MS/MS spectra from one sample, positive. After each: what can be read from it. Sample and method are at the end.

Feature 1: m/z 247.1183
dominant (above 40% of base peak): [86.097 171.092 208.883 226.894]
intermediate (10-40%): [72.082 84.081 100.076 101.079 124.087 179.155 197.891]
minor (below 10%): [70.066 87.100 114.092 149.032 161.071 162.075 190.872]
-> Likely inorganic or metal-containing ion. A better scan would help confirm this. Confidence 0.78. RT 231 s.

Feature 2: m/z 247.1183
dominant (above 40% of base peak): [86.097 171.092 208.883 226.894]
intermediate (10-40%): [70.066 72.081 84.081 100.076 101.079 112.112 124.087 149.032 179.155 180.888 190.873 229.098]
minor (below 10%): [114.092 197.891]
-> Likely inorganic or metal-containing ion. A better scan would help confirm this. Confidence 0.78. RT 231 s.

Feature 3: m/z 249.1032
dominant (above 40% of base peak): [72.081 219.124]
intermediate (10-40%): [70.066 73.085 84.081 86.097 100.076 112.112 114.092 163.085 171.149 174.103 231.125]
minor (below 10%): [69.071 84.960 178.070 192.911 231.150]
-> Small ions: 174.103 C10H12N3+, 114.092 C6H12NO+, 112.112 C7H14N+, 100.076 C5H10NO+, 86.097 C5H12N+, 84.081 C5H10N+, 72.081 C4H10N+, 70.066 C4H8N+, 69.071 C5H9+. Possible markers: 86.097 (leucine or isoleucine immonium). Formula: undetermined. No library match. RT 231 s.

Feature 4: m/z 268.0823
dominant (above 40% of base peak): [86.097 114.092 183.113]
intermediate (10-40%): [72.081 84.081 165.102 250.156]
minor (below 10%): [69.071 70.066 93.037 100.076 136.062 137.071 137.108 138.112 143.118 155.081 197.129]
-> Small ions: 137.071 C7H9N2O+, 136.062 C5H6N5+, 114.092 C6H12NO+, 100.076 C5H10NO+, 84.081 C5H10N+, 72.081 C4H10N+, 69.071 C5H9+. Formula: undetermined. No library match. RT 231 s.

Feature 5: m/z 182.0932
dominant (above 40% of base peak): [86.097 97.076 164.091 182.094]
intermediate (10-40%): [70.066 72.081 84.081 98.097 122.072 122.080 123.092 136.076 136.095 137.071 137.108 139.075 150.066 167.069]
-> Neutral losses: CH4O to 150.066, CH3NO to 137.071, C2H4O2 to 122.072. Small ions: 137.071 C7H9N2O+, 136.076 C8H10NO+, 123.092 C7H11N2+, 122.072 C6H8N3+, 98.097 C6H12N+, 97.076 C5H9N2+, 86.097 C5H12N+, 84.081 C5H10N+, 72.081 C4H10N+, 70.066 C4H8N+. Possible markers: 136.076 (tyrosine immonium), 86.097 (leucine or isoleucine immonium), 84.081 (lysine or pipecolate immonium). Formula: undetermined. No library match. RT 232 s.

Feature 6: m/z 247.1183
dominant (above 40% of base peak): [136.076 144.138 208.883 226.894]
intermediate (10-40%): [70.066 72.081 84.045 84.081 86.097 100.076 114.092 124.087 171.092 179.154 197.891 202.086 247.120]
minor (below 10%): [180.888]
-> Likely inorganic or metal-containing ion. A better scan would help confirm this. Confidence 0.78. RT 233 s.

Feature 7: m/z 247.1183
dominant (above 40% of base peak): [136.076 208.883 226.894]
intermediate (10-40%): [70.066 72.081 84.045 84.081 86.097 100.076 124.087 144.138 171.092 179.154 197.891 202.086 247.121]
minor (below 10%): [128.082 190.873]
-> Likely inorganic or metal-containing ion. A better scan would help confirm this. Confidence 0.78. RT 233 s.

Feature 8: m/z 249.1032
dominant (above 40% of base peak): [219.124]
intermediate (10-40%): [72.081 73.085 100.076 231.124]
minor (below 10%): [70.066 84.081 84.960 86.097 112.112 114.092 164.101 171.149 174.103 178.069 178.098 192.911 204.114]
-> Small ions: 174.103 C10H12N3+, 114.092 C6H12NO+, 112.112 C7H14N+, 100.076 C5H10NO+, 86.097 C5H12N+, 84.081 C5H10N+, 72.081 C4H10N+, 70.066 C4H8N+. Formula: undetermined. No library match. RT 233 s.

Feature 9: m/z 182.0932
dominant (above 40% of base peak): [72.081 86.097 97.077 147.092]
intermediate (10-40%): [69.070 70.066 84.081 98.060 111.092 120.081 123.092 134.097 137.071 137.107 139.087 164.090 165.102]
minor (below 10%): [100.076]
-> Neutral losses: HNCO to 139.087, CH3NO to 137.071. Small ions: 139.087 C7H11N2O+, 137.071 C7H9N2O+, 134.097 C9H12N+, 123.092 C7H11N2+, 120.081 C8H10N+, 111.092 C6H11N2+, 100.076 C5H10NO+, 98.060 C5H8NO+, 97.077 C5H9N2+, 86.097 C5H12N+, 84.081 C5H10N+, 72.081 C4H10N+, 70.066 C4H8N+, 69.070 C5H9+. Possible markers: 120.081 (phenylalanine immonium), 86.097 (leucine or isoleucine immonium), 84.081 (lysine or pipecolate immonium). Formula: undetermined. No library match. RT 234 s.

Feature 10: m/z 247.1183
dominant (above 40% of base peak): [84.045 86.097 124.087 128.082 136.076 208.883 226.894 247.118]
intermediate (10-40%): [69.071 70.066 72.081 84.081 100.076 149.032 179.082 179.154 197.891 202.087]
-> Likely inorganic or metal-containing ion. A better scan would help confirm this. Confidence 0.78. RT 234 s.

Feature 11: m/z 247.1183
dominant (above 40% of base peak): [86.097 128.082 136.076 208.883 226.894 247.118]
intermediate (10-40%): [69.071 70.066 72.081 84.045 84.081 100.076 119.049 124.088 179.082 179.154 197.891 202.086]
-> Likely inorganic or metal-containing ion. A better scan would help confirm this. Confidence 0.78. RT 234 s.

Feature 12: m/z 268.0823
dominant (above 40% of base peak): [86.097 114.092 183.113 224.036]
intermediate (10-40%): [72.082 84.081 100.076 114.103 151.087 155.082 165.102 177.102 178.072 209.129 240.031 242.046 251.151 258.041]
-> Small ions: 114.103 C5H12N3+, 114.092 C6H12NO+, 100.076 C5H10NO+, 84.081 C5H10N+, 72.082 C4H10N+. Formula: undetermined. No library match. RT 235 s.

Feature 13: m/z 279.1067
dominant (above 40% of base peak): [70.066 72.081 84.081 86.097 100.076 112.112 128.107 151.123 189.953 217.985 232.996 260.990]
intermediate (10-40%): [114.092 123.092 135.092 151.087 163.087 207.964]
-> Small ions: 151.087 C8H11N2O+, 128.107 C7H14NO+, 123.092 C7H11N2+, 114.092 C6H12NO+, 100.076 C5H10NO+, 86.097 C5H12N+, 84.081 C5H10N+, 72.081 C4H10N+, 70.066 C4H8N+. Possible markers: 86.097 (leucine or isoleucine immonium), 84.081 (lysine or pipecolate immonium), 70.066 (proline immonium). Formula: undetermined. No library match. RT 235 s.

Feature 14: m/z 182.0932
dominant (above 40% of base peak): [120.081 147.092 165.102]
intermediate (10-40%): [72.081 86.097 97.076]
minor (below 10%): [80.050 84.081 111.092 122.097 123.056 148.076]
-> Small ions: 120.081 C8H10N+, 111.092 C6H11N2+, 97.076 C5H9N2+, 86.097 C5H12N+, 72.081 C4H10N+. Possible markers: 120.081 (phenylalanine immonium), 86.097 (leucine or isoleucine immonium). Formula: undetermined. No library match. RT 236 s.

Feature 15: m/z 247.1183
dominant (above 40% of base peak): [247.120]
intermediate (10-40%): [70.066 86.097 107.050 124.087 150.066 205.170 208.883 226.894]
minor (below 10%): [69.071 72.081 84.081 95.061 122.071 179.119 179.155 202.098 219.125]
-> Neutral losses: CO to 219.125, CH3NO to 202.098. Small ions: 124.087 C6H10N3+, 122.071 C6H8N3+, 95.061 C5H7N2+, 86.097 C5H12N+, 84.081 C5H10N+, 72.081 C4H10N+, 70.066 C4H8N+. Possible markers: 86.097 (leucine or isoleucine immonium), 84.081 (lysine or pipecolate immonium), 70.066 (proline immonium). Formula: undetermined. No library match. RT 236 s.

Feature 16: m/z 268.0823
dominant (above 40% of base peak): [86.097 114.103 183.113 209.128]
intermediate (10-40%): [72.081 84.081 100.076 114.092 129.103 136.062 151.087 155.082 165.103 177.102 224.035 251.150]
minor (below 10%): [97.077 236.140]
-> Small ions: 136.062 C5H6N5+, 114.103 C5H12N3+, 114.092 C6H12NO+, 100.076 C5H10NO+, 97.077 C5H9N2+, 84.081 C5H10N+, 72.081 C4H10N+. Formula: undetermined. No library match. RT 237 s.

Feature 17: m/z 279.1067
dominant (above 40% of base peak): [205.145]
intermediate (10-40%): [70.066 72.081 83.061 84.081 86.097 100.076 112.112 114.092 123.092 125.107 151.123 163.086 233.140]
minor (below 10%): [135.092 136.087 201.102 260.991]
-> Small ions: 136.087 C7H10N3+, 125.107 C7H13N2+, 123.092 C7H11N2+, 114.092 C6H12NO+, 100.076 C5H10NO+, 86.097 C5H12N+, 84.081 C5H10N+, 83.061 C4H7N2+, 72.081 C4H10N+, 70.066 C4H8N+. Possible markers: 86.097 (leucine or isoleucine immonium), 84.081 (lysine or pipecolate immonium). Formula: undetermined. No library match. RT 237 s.

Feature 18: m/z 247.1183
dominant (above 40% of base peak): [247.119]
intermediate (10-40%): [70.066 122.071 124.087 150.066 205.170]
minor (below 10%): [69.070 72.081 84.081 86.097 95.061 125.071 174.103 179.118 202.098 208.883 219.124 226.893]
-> Neutral losses: CO to 219.124, CH3NO to 202.098. Small ions: 174.103 C10H12N3+, 125.071 C6H9N2O+, 124.087 C6H10N3+, 122.071 C6H8N3+, 95.061 C5H7N2+, 86.097 C5H12N+, 84.081 C5H10N+, 72.081 C4H10N+, 70.066 C4H8N+, 69.070 C5H9+. Possible markers: 86.097 (leucine or isoleucine immonium), 70.066 (proline immonium). Formula: undetermined. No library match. RT 239 s.

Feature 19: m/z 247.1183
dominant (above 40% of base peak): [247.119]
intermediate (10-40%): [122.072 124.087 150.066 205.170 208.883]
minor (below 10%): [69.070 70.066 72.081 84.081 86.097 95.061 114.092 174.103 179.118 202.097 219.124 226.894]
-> Neutral losses: CO to 219.124, CH3NO to 202.097. Small ions: 174.103 C10H12N3+, 124.087 C6H10N3+, 122.072 C6H8N3+, 114.092 C6H12NO+, 95.061 C5H7N2+, 86.097 C5H12N+, 84.081 C5H10N+, 72.081 C4H10N+, 70.066 C4H8N+, 69.070 C5H9+. Possible markers: 86.097 (leucine or isoleucine immonium), 84.081 (lysine or pipecolate immonium), 70.066 (proline immonium). Formula: undetermined. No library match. RT 239 s.

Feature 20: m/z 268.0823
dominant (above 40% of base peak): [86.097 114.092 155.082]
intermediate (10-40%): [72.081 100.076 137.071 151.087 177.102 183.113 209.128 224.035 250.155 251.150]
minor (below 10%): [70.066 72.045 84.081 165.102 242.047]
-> Small ions: 114.092 C6H12NO+, 100.076 C5H10NO+, 84.081 C5H10N+, 72.081 C4H10N+, 72.045 C3H6NO+, 70.066 C4H8N+. Formula: undetermined. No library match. RT 239 s.

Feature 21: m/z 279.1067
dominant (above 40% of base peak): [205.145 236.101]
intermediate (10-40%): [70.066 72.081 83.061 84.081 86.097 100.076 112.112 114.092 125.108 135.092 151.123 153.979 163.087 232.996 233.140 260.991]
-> Neutral losses: HNCO to 236.101. Small ions: 125.108 C7H13N2+, 114.092 C6H12NO+, 100.076 C5H10NO+, 86.097 C5H12N+, 84.081 C5H10N+, 83.061 C4H7N2+, 72.081 C4H10N+, 70.066 C4H8N+. Possible markers: 86.097 (leucine or isoleucine immonium), 84.081 (lysine or pipecolate immonium), 70.066 (proline immonium). Formula: undetermined. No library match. RT 239 s.

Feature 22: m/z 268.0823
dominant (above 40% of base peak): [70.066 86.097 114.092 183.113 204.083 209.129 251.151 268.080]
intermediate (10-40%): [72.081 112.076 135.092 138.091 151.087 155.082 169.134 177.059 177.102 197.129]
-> Small ions: 138.091 C8H12NO+, 114.092 C6H12NO+, 112.076 C6H10NO+, 72.081 C4H10N+, 70.066 C4H8N+. Possible markers: 70.066 (proline immonium). Formula: undetermined. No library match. RT 242 s.

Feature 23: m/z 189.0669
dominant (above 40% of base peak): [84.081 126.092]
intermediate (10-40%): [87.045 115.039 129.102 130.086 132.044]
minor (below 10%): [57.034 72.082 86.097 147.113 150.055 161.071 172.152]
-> Small ions: 126.092 C7H12NO+, 87.045 C4H7O2+, 57.034 C3H5O+. Formula: undetermined. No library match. RT 243 s.

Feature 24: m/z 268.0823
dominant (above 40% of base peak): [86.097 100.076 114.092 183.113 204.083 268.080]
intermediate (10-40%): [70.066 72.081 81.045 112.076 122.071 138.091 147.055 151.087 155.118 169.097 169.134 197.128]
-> Small ions: 122.071 C6H8N3+, 114.092 C6H12NO+, 112.076 C6H10NO+, 100.076 C5H10NO+, 81.045 C4H5N2+, 72.081 C4H10N+, 70.066 C4H8N+. Possible markers: 70.066 (proline immonium). Formula: undetermined. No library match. RT 244 s.

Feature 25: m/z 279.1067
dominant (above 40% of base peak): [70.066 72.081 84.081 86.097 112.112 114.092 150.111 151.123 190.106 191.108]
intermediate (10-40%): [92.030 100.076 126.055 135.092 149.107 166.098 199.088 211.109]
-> Small ions: 166.098 C8H12N3O+, 126.055 C6H8NO2+, 114.092 C6H12NO+, 100.076 C5H10NO+, 86.097 C5H12N+, 84.081 C5H10N+, 72.081 C4H10N+, 70.066 C4H8N+. Possible markers: 86.097 (leucine or isoleucine immonium), 84.081 (lysine or pipecolate immonium), 70.066 (proline immonium). Formula: undetermined. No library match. RT 244 s.

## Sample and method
Organism: Caenorhabditis elegans
Instrument: Q Exactive HF
Preparation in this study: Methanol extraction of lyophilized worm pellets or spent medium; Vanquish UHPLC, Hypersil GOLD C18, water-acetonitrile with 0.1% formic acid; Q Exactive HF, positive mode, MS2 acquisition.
Genotype: wild type (N2)
Method: MS2 acquisition: prm
Material: spent medium (exo-metabolome)
Title: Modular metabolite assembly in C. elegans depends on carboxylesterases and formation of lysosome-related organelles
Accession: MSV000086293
